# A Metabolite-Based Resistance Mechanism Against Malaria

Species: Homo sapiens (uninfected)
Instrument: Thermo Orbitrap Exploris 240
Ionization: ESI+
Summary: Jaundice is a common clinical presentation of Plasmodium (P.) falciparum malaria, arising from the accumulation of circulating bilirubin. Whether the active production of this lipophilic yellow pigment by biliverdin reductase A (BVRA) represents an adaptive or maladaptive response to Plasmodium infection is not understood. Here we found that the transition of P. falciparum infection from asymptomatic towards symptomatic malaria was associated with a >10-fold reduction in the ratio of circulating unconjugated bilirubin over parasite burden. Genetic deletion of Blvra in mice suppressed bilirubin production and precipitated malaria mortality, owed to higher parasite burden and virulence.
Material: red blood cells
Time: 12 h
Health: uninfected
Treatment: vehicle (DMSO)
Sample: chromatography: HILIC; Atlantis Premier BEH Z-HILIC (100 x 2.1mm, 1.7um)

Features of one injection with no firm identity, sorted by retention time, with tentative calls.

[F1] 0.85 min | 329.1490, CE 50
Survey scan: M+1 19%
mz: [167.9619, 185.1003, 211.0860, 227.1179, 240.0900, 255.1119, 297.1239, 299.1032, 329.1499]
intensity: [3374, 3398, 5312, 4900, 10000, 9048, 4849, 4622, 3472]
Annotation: Likely formula C18H20N2O4 ([M+H]+, ion C18H21N2O4+). Confidence 0.88.
Annotated peaks: m/z 329.1499 C18H21N2O4+ precursor | m/z 299.1032 C16H15N2O4+ loss of C2H6 | m/z 297.1239 C17H17N2O3+ loss of CH4O | m/z 255.1119 C15H15N2O2+ loss of C3H6O2 | m/z 240.0900 C14H12N2O2+• | m/z 227.1179 C14H15N2O+ | m/z 211.0860 C13H11N2O+

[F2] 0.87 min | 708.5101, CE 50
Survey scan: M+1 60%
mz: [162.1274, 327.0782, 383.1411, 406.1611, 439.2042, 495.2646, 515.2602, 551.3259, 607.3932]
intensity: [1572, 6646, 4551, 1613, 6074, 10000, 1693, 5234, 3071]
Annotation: Candidate ion formulas, none certain: C44H71NO4P+ (64% of fragment height). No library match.

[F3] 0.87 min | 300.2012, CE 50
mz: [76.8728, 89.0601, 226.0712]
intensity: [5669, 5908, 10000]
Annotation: Ion formula C12H30NO7+; adduct and structure open. Another ion of the same compound would help confirm this. Much of the strong signal is not assigned to this ion. The spectrum may be mixed.

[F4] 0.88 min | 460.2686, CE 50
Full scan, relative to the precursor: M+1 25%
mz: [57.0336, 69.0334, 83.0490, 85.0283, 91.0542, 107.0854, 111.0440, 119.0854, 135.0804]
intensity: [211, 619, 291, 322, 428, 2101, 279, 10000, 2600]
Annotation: Tentative composition C26H38NO6+. This scan alone may not settle the call. Confidence 0.70.
Annotated peaks: m/z 135.0804 C9H11O+ | m/z 119.0854 C9H11+ | m/z 107.0854 C8H11+ | m/z 91.0542 C7H7+ | m/z 69.0334 C4H5O+

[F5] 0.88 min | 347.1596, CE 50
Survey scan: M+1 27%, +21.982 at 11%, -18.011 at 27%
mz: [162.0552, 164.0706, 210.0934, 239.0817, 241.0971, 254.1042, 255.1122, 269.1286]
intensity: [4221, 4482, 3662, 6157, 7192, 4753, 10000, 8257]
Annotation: Tentative composition C18H23N2O5+. Another ion of the same compound would help confirm this. Confidence 0.68.
Annotated peaks: m/z 269.1286 C16H17N2O2+ loss of C2H6O3 | m/z 255.1122 C15H15N2O2+ loss of C3H8O3 | m/z 254.1042 C15H14N2O2+• | m/z 241.0971 C14H13N2O2+ | m/z 164.0706 C9H10NO2+ | m/z 162.0552 C9H8NO2+

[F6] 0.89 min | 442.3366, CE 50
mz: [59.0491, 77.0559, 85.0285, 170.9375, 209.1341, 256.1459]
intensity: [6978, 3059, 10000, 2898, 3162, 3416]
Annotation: [M+NH4]+ of C21H44O8; best candidate, uncertain: PPG (7), CC(O)COC(C)COC(C)COC(C)COC(C)COC(C)COC(C)CO. This scan alone may not settle the call. Confidence 0.53.
Candidates for C21H44O8 [M+NH4]+, with the chance of each: 53% PPG (7), CC(O)COC(C)COC(C)COC(C)COC(C)COC(C)COC(C)CO | 47% not listed
Annotated peaks: m/z 85.0285 C4H5O2+ | m/z 59.0491 C3H7O+

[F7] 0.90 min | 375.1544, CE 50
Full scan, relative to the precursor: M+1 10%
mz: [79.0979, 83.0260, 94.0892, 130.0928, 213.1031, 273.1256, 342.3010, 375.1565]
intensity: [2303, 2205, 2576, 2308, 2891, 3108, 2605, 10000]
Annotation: Tentative composition C19H23N2O6+. This scan alone may not settle the call.

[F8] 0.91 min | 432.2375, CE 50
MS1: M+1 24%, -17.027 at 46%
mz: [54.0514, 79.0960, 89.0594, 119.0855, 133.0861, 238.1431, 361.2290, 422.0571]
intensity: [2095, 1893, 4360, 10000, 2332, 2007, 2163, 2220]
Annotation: Tentative composition C24H34NO6+. Confidence 0.51.
Annotated peaks: m/z 238.1431 C13H20NO3+ | m/z 119.0855 C9H11+

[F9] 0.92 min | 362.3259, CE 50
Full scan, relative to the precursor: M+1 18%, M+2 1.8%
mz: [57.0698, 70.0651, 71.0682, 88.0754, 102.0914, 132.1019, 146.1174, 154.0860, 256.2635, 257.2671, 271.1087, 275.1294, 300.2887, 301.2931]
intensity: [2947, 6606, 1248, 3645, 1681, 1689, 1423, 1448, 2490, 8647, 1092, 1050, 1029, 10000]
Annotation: Likely formula C20H44NO4 ([M]+, ion C20H44NO4+).

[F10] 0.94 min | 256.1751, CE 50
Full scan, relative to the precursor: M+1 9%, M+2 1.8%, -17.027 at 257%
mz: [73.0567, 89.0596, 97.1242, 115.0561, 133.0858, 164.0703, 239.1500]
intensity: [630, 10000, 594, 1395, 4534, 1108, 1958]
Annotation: [M+NH4]+ of C10H22O6, probably pentaethylene glycol, OCCOCCOCCOCCOCCO. Class: Organooxygen compounds. Confidence 0.88.
Candidates for C10H22O6 [M+NH4]+, with the chance of each: 88% pentaethylene glycol, OCCOCCOCCOCCOCCO | 12% not listed
Annotated peaks: m/z 133.0858 C6H13O3+ (piece *CCOCCOCCO) | m/z 89.0596 C4H9O2+ (piece *CCOCCO)

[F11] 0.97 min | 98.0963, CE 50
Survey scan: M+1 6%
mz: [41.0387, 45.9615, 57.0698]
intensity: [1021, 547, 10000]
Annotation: Ion formula C6H12N+; adduct and structure open. This scan alone may not settle the call. Confidence 0.97.
Annotated peaks: m/z 57.0698 C4H9+ loss of C2H3N | m/z 41.0387 C3H5+ loss of C3H7N

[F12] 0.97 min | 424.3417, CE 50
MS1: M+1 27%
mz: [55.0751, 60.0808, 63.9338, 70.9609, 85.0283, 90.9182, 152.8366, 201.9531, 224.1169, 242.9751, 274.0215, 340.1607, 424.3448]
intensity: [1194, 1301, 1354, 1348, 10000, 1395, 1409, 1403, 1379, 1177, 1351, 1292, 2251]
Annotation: Tentative composition C25H46NO4+.

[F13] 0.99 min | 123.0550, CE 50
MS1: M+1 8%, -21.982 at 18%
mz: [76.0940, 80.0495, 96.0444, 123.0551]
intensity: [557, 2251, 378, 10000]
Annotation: [M+H]+ of C6H6N2O; best candidate, uncertain: Nicotinamide, NC(=O)c1cccnc1. Confidence 0.60.
Candidates for C6H6N2O [M+H]+, with the chance of each: 60% Nicotinamide, NC(=O)c1cccnc1 | 14% Isonicotinamide, NC(=O)c1ccncc1 | 26% not listed
Annotated peaks: m/z 123.0551 C6H7N2O+ precursor | m/z 96.0444 C5H6NO+ loss of HCN | m/z 80.0495 C5H6N+ loss of HNCO

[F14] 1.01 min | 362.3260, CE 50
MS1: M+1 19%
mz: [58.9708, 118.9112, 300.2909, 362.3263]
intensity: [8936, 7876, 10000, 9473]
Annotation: Ion formula C20H44NO4+; adduct and structure open.

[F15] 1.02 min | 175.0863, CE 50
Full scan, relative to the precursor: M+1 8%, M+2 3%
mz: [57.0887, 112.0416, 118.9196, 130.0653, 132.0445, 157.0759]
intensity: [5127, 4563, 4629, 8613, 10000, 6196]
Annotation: Tentative composition C10H11N2O+. Confidence 0.78.
Annotated peaks: m/z 157.0759 C10H9N2+ loss of H2O | m/z 132.0445 C8H6NO+ loss of C2H5N | m/z 130.0653 C9H8N+ loss of CH3NO

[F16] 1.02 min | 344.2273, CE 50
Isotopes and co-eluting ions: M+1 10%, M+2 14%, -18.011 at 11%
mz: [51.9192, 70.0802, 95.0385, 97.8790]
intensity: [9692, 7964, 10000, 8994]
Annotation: Tentative composition C14H34NO8+. This scan alone may not settle the call. Much of the strong signal is not assigned to this ion.

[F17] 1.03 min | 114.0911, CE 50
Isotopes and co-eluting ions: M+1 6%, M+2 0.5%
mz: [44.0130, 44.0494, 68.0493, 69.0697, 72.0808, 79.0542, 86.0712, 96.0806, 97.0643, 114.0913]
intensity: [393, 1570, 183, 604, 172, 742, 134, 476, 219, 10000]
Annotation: [M+H]+ of C6H11NO, probably Caprolactam, OC1=NCCCCC1. Confidence 0.78.
Candidates for C6H11NO [M+H]+, with the chance of each: 78% Caprolactam, OC1=NCCCCC1 | 9% Cyclohexanone oxime, ON=C1CCCCC1 | 13% not listed
Annotated peaks: m/z 114.0913 C6H12NO+ precursor | m/z 97.0643 C6H9O+ loss of NH3 | m/z 96.0806 C6H10N+ loss of H2O | m/z 79.0542 C6H7+ loss of H2O + NH3 | m/z 72.0808 C4H10N+ loss of C2H2O | m/z 69.0697 C5H9+ loss of CH3NO | m/z 68.0493 C4H6N+ loss of C2H6O | m/z 44.0494 C2H6N+ loss of C4H6O | m/z 44.0130 CH2NO+ loss of C5H10

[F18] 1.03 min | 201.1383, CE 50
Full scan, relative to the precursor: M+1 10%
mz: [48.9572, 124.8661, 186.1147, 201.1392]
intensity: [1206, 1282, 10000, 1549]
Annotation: Likely formula C13H16N2 ([M+H]+, ion C13H17N2+). Confidence 0.72.
Candidates for C13H16N2 [M+H]+, with the chance of each: 10% CC1=CC(C)=NC1=Cc1[nH]c(C)cc1C | 90% not listed
Annotated peaks: m/z 201.1392 C13H17N2+ precursor | m/z 186.1147 C12H14N2+•

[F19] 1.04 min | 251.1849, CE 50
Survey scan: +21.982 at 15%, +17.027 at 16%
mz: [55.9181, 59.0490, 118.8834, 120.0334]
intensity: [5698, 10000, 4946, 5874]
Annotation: Tentative composition C12H27O5+. Much of the strong signal is not assigned to this ion.

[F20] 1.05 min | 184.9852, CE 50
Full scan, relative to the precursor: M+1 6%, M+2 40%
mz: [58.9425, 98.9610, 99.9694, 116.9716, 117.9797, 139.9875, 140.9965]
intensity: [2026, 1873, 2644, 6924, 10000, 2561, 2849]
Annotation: Reads as inorganic or metal-containing ion. Confidence 0.80.

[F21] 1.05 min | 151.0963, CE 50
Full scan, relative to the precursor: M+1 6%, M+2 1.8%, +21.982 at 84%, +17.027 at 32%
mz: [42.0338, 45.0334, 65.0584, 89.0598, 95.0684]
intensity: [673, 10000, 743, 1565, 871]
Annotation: [M+H]+ of C6H14O4; best candidate, uncertain: Triethylene glycol, OCCOCCOCCO. Confidence 0.55.
Candidates for C6H14O4 [M+H]+, with the chance of each: 55% Triethylene glycol, OCCOCCOCCO | 45% not listed
Annotated peaks: m/z 89.0598 C4H9O2+ loss of C2H6O2 | m/z 45.0334 C2H5O+

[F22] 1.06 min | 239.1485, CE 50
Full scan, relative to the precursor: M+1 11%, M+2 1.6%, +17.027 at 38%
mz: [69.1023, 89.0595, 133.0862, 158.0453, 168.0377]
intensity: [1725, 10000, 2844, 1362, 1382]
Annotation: [M+H]+ of C10H22O6; best candidate, uncertain: pentaethylene glycol, OCCOCCOCCOCCOCCO. Confidence 0.59.
Candidates for C10H22O6 [M+H]+, with the chance of each: 59% pentaethylene glycol, OCCOCCOCCOCCOCCO | 41% not listed
Annotated peaks: m/z 133.0862 C6H13O3+ | m/z 89.0595 C4H9O2+

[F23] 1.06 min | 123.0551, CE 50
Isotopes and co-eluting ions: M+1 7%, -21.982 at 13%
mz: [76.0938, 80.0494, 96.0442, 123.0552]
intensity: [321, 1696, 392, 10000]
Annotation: [M+H]+ of C6H6N2O; best candidate, uncertain: Nicotinamide, NC(=O)c1cccnc1. Confidence 0.51.
Candidates for C6H6N2O [M+H]+, with the chance of each: 51% Nicotinamide, NC(=O)c1cccnc1 | 14% Isonicotinamide, NC(=O)c1ccncc1 | 35% not listed
Annotated peaks: m/z 123.0552 C6H7N2O+ precursor | m/z 96.0442 C5H6NO+ loss of HCN | m/z 80.0494 C5H6N+ loss of HNCO

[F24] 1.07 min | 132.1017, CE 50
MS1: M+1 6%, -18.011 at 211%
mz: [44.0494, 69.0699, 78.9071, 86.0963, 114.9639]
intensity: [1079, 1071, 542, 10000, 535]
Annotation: Likely formula C6H13NO2 ([M+H]+, ion C6H14NO2+). Confidence 0.83.
Candidates for C6H13NO2 [M+H]+, with the chance of each: 30% Isoleucine, CCC(C)C(N)C(=O)O | 5% Leucine, CC(C)CC(N)C(=O)O | 65% not listed
Annotated peaks: m/z 86.0963 C5H12N+ loss of CH2O2 | m/z 69.0699 C5H9+ loss of CH5NO2 | m/z 44.0494 C2H6N+ loss of C4H8O2

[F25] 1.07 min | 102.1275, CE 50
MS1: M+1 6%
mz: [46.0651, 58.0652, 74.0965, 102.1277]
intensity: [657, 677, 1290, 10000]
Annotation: [M+H]+ of C6H15N; a weak lead is Triethylamine, CCN(CC)CC or something close to it. Confidence 0.51.
Candidates for C6H15N [M+H]+, with the chance of each: 48% Triethylamine, CCN(CC)CC | 52% not listed
Annotated peaks: m/z 102.1277 C6H16N+ precursor | m/z 74.0965 C4H12N+ loss of C2H4 | m/z 58.0652 C3H8N+ loss of C3H8 | m/z 46.0651 C2H8N+ loss of C4H8

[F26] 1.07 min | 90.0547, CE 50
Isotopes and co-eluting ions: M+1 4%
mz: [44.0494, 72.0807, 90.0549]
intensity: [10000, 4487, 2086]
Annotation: [M+H]+ of C3H7NO2; best candidate, uncertain: Alanine, CC(N)C(=O)O. Class: Carboxylic acids and derivatives. Confidence 0.51.
Candidates for C3H7NO2 [M+H]+, with the chance of each: 51% Alanine, CC(N)C(=O)O | 13% Sarcosine, CNCC(=O)O | 36% not listed
Annotated peaks: m/z 90.0549 C3H8NO2+ precursor | m/z 44.0494 C2H6N+ loss of CH2O2

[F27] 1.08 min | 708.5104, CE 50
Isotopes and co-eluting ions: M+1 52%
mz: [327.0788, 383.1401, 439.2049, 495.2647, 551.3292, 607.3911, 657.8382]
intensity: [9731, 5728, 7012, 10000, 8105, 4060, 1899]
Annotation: Candidate ion formulas, none certain: C44H71NO4P+ (77% of fragment height). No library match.

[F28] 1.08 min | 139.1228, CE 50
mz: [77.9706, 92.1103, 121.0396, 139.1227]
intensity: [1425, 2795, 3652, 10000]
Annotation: Tentative composition C8H15N2+. The spectrum may be mixed.

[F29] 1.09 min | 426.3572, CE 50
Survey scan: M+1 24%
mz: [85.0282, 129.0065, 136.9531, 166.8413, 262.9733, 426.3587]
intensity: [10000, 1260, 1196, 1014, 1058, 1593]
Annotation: Tentative composition C25H48NO4+. Confidence 0.80.
Annotated peaks: m/z 426.3587 C25H48NO4+ precursor | m/z 85.0282 C4H5O2+
